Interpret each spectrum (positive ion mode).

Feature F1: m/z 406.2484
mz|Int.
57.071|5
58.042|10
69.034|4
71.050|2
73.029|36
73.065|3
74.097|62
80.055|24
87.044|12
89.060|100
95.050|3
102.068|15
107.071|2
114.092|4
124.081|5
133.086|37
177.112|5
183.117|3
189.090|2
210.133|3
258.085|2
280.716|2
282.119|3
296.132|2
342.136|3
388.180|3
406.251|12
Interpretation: Small ions: 133.086 C6H13O3+, 89.060 C4H9O2+, 87.044 C4H7O2+, 74.097 C4H12N+, 73.029 C3H5O2+. Often a marker: 133.086 (polyethylene glycol unit), 89.060 (polyethylene glycol unit); isomers are possible. Formula: undetermined. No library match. Observed at 4.5 min.

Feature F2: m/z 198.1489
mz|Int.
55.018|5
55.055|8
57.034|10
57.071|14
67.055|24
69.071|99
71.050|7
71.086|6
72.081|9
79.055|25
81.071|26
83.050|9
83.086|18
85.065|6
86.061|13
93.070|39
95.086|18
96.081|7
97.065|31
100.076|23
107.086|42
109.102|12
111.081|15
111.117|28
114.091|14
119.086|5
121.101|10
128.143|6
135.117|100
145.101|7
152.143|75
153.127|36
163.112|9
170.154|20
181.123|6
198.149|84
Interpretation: Ion formula probably C11H20NO2+. Estimated probability 0.72. Observed at 5.2 min.
Assigned peaks: 55.018: C3H3O+ | 55.055: C4H7+ | 57.034: C3H5O+ | 57.071: C4H9+ | 67.055: C5H7+ | 69.071: C5H9+ | 71.050: C4H7O+ | 71.086: C5H11+ | 72.081: C4H10N+ | 79.055: C6H7+ | 81.071: C6H9+ | 83.050: C5H7O+ | 83.086: C6H11+ | 85.065: C5H9O+ | 86.061: C4H8NO+ | 93.070: C7H9+ | 95.086: C7H11+ | 96.081: C6H10N+ | 97.065: C6H9O+ | 100.076: C5H10NO+ loss of C6H10O | 107.086: C8H11+ loss of C3H9NO2 | 109.102: C8H13+ loss of C3H7NO2 | 111.081: C7H11O+ loss of C4H9NO | 111.117: C8H15+ loss of C3H5NO2 | 114.091: C6H12NO+ loss of C5H8O | 119.086: C9H11+ loss of C2H9NO2 | 121.101: C9H13+ loss of C2H7NO2 | 128.143: C8H18N+ loss of C3H2O2 | 135.117: C10H15+ loss of CH5NO2 | 145.101: C11H13+ loss of 2 H2O + NH3 | 152.143: C10H18N+ loss of CH2O2 | 153.127: C10H17O+ loss of CH3NO | 163.112: C11H15O+ loss of H2O + NH3 | 170.154: C10H20NO+ loss of CO | 181.123: C11H17O2+ loss of NH3 | 198.149: precursor

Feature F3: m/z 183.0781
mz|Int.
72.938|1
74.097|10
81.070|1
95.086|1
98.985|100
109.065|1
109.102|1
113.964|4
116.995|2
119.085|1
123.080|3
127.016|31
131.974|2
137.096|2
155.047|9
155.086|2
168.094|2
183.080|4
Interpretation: Best structure, with high confidence: Triethyl phosphate, CCOP(=O)(OCC)OCC (C6H15O4P, [M+H]+). Likely class: Organic phosphoric acids and derivatives. This scan alone may not settle the call. Estimated probability 0.91. Observed at 4.6 min.
Chance of each structure for C6H15O4P [M+H]+: Triethyl phosphate, CCOP(=O)(OCC)OCC, p=0.91 | none of these, p=0.09
Assigned peaks: 98.985: H4O4P+ loss of C6H12 | 127.016: C2H8O4P+ loss of C4H8 | 155.047: C4H12O4P+ loss of C2H4 | 183.080: precursor

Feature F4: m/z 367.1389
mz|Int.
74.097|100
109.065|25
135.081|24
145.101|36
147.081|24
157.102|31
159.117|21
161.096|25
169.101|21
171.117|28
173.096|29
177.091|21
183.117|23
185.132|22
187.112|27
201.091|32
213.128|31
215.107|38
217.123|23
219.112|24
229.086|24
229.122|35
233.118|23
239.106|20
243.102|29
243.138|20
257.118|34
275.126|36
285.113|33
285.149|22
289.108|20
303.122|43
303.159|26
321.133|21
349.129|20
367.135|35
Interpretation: Ion C18H23O8+, likely [M+H]+ of C18H22O8; structure open. Estimated probability 0.91. Observed at 4.6 min.
Assigned peaks: 109.065: C7H9O+ | 135.081: C9H11O+ | 145.101: C11H13+ | 147.081: C10H11O+ | 157.102: C12H13+ | 159.117: C12H15+ | 161.096: C11H13O+ | 169.101: C13H13+ | 171.117: C13H15+ | 173.096: C12H13O+ | 177.091: C11H13O2+ | 183.117: C14H15+ | 185.132: C14H17+ | 187.112: C13H15O+ | 201.091: C13H13O2+ | 213.128: C15H17O+ | 215.107: C14H15O2+ | 217.123: C14H17O2+ | 229.086: C14H13O3+ | 233.118: C14H17O3+ | 243.102: C15H15O3+ | 243.138: C16H19O2+ | 257.118: C16H17O3+ | 285.113: C17H17O4+ loss of CH6O4 | 289.108: C16H17O5+ loss of C2H6O3 | 321.133: C17H21O6+ loss of CH2O2 | 349.129: C18H21O7+ loss of H2O

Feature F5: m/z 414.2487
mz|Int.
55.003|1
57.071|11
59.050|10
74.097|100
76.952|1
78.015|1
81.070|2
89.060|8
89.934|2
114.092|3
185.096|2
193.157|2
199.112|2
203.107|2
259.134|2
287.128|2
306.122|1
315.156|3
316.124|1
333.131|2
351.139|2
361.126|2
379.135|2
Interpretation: The ion is C21H36NO7+. This scan alone may not settle the call. Estimated probability 0.93. Observed at 5.1 min.
Assigned peaks: 57.071: C4H9+ | 59.050: C3H7O+ | 74.097: C4H12N+ | 89.060: C4H9O2+

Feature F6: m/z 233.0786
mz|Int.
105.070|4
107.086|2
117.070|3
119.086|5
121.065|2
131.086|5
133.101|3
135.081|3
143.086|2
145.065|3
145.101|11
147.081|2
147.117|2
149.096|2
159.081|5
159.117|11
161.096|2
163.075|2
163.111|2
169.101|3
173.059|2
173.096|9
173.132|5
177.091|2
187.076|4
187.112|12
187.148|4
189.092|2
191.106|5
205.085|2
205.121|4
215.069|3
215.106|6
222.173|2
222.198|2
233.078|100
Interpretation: Ion C11H14NaO4+, likely [M+Na]+ of C11H14O4; structure open. Observed at 4.9 min.

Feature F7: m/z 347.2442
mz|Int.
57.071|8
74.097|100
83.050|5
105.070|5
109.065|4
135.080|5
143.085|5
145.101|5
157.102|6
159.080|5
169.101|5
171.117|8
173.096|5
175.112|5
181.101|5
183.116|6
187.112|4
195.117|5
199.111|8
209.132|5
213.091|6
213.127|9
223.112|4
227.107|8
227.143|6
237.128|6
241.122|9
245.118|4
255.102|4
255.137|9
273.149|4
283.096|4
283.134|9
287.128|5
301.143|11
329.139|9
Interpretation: Small ions: 171.117 C13H15+, 105.070 C8H9+, 74.097 C4H12N+. Tentative formulas, best first: C19H31N4O2+ (score 0.15, explains 46%). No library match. Observed at 4.9 min.

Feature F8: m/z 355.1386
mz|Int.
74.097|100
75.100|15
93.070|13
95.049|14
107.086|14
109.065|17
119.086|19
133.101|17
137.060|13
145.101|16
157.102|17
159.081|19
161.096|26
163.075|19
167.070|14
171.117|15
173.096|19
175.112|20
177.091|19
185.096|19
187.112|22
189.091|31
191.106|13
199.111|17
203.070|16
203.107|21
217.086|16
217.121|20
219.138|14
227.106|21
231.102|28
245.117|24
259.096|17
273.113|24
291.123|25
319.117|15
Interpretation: Ion C17H23O8+, likely [M+H]+ of C17H22O8; structure open. Estimated probability 0.93. Observed at 4.2 min.
Assigned peaks: 93.070: C7H9+ | 95.049: C6H7O+ | 107.086: C8H11+ | 109.065: C7H9O+ | 119.086: C9H11+ | 133.101: C10H13+ | 137.060: C8H9O2+ | 145.101: C11H13+ | 157.102: C12H13+ | 159.081: C11H11O+ | 161.096: C11H13O+ | 163.075: C10H11O2+ | 171.117: C13H15+ | 173.096: C12H13O+ | 175.112: C12H15O+ | 177.091: C11H13O2+ | 185.096: C13H13O+ | 187.112: C13H15O+ | 189.091: C12H13O2+ | 191.106: C12H15O2+ | 203.107: C13H15O2+ | 217.086: C13H13O3+ | 219.138: C14H19O2+ | 227.106: C15H15O2+ | 231.102: C14H15O3+ | 245.117: C15H17O3+ | 273.113: C16H17O4+ loss of CH6O4

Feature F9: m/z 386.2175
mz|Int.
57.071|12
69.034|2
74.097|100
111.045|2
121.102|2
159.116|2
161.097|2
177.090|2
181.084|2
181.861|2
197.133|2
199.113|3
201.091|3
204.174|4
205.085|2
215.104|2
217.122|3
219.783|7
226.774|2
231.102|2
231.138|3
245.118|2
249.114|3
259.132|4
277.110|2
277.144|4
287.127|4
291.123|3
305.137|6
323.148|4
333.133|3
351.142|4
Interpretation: Small ions: 74.097 C4H12N+. Tentative formulas, best first: C19H32NO7+ (score 0.41, explains 39%). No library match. Observed at 4.5 min.

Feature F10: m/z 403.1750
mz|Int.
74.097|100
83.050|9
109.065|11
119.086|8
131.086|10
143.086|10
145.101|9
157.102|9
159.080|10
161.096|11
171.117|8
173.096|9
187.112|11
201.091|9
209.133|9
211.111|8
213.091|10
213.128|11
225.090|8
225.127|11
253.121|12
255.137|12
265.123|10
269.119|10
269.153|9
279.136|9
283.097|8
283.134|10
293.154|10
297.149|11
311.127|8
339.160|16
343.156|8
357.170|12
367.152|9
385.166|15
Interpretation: The ion is C22H27O7+. Observed at 5.2 min.

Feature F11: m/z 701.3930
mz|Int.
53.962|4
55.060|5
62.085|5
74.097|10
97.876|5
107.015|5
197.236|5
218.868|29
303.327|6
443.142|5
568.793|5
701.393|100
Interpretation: The ion is C30H62NaO16+. Another ion of the same compound would help confirm this. Observed at 4.2 min.

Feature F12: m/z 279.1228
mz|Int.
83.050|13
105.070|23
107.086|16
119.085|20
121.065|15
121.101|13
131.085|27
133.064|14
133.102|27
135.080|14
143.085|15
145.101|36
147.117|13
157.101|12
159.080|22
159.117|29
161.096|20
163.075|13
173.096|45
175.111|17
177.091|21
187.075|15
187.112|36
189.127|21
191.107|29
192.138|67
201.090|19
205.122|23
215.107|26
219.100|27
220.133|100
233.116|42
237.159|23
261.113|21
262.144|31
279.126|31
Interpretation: Ion C15H19O5+, likely [M+H]+ of C15H18O5; structure open. Estimated probability 0.92. Observed at 4.3 min.
Assigned peaks: 83.050: C5H7O+ | 105.070: C8H9+ | 107.086: C8H11+ | 119.085: C9H11+ | 121.065: C8H9O+ | 121.101: C9H13+ | 131.085: C10H11+ | 133.064: C9H9O+ | 133.102: C10H13+ | 135.080: C9H11O+ | 143.085: C11H11+ | 145.101: C11H13+ | 147.117: C11H15+ | 157.101: C12H13+ | 159.080: C11H11O+ | 159.117: C12H15+ | 161.096: C11H13O+ | 163.075: C10H11O2+ | 173.096: C12H13O+ | 175.111: C12H15O+ | 177.091: C11H13O2+ | 187.112: C13H15O+ loss of C2H4O4 | 191.107: C12H15O2+ loss of C3H4O3 | 205.122: C13H17O2+ loss of C2H2O3 | 215.107: C14H15O2+ loss of CH2O2 + H2O | 261.113: C15H17O4+ loss of H2O | 279.126: precursor

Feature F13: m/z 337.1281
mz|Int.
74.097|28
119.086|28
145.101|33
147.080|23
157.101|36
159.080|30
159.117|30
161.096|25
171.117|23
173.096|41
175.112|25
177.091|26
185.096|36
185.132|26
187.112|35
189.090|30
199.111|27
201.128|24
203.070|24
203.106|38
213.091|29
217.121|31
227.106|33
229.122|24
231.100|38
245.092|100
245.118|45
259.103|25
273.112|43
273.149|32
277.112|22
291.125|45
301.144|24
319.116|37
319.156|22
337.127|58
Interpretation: Precursor loses CH2O2 to 291.125, CH2O2 + H2O to 273.112, C6H8O6 to 161.096. Small ions: 171.117 C13H15+, 161.096 C11H13O+, 159.117 C12H15+, 157.101 C12H13+, 145.101 C11H13+, 119.086 C9H11+, 74.097 C4H12N+. Formula: undetermined. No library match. Observed at 4.3 min.

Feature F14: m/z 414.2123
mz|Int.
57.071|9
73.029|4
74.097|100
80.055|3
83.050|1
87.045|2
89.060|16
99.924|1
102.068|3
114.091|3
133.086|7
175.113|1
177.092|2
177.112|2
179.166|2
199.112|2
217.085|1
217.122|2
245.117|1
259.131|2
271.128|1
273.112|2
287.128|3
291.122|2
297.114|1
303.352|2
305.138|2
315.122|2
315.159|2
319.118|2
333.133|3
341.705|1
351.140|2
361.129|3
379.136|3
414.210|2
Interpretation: Ion formula probably C20H32NO8+. Estimated probability 0.74. Observed at 4.5 min.
Assigned peaks: 57.071: C4H9+ | 73.029: C3H5O2+ | 89.060: C4H9O2+ | 133.086: C6H13O3+ | 414.210: precursor

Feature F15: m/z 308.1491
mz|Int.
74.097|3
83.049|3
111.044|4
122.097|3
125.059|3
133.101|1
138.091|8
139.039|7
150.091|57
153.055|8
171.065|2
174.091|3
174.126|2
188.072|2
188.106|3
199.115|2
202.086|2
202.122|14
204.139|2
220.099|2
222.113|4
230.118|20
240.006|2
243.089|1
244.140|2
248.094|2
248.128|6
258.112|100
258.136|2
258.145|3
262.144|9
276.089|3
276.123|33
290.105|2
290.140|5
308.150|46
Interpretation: Ion C16H22NO5+, likely [M+H]+ of C16H21NO5; structure open. Observed at 5.0 min.

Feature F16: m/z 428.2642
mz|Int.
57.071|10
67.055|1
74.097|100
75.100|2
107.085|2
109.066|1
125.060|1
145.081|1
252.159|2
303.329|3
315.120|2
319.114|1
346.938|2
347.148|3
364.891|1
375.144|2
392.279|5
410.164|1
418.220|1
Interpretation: Small ions: 74.097 C4H12N+. Tentative formulas, best first: C22H38NO7+ (score 0.10, explains 31%). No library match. Observed at 5.3 min.

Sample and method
Source given for the study: environmental samples
MS platform: Q Exactive
Method: LC-MS/MS positive mode, Q Exactive
Material: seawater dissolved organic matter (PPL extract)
Setting: CTD cast seawater
Data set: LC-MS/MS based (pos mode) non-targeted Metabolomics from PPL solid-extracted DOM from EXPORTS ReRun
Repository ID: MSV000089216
